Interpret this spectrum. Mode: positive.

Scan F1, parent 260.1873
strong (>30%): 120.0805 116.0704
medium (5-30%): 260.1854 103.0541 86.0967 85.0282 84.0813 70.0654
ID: Small ions: 116.0704 C5H10NO2+, 86.0967 C5H12N+, 85.0282 C4H5O2+, 84.0813 C5H10N+, 70.0654 C4H8N+. No formula scored well. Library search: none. Retention 4.2 min.

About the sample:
Sample origin: Melophlus (sponge)
Setting: Guam
Material: frozen sponge tissue
Extract: dichloromethane-methanol (1:1)
Method: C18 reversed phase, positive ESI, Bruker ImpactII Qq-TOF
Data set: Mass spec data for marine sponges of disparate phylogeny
